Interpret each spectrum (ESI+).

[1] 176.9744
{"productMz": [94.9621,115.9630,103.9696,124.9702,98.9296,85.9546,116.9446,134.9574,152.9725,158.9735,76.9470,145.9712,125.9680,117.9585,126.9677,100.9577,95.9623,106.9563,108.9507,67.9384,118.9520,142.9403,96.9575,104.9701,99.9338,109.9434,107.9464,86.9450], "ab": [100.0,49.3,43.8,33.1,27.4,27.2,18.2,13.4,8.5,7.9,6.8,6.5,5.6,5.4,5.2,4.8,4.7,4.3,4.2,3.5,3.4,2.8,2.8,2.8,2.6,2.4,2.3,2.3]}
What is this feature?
Reads as inorganic or metal-containing ion. Confidence 0.80. tR 1.9 min.

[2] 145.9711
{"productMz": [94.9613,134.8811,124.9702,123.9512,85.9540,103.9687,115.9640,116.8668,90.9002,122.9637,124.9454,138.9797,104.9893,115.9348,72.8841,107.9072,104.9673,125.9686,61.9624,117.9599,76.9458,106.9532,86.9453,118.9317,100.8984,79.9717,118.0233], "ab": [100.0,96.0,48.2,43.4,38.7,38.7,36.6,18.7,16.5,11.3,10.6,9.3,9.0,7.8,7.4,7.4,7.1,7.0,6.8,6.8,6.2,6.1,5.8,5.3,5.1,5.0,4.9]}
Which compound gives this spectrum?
Reads as inorganic or metal-containing ion. Confidence 0.80. tR 1.9 min.

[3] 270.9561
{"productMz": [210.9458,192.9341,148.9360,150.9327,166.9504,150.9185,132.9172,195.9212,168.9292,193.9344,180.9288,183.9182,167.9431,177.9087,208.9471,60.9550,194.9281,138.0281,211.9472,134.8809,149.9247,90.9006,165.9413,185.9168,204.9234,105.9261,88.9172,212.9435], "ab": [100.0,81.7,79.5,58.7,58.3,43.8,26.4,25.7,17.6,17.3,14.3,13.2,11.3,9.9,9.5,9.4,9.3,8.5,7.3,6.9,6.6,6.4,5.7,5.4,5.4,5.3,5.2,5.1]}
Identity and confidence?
Reads as inorganic or metal-containing ion. Confidence 0.80. tR 2.0 min.

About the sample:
Organism or sample type: Bifidobacterium longum subsp. infantis
Instrument: impact HD
Setting: anaerobic
Time: 48 h
Treatment: chemical mixture
Medium: diluted BHI
Strain: ATCC 15697
Extract: 50% methanol-water
Project: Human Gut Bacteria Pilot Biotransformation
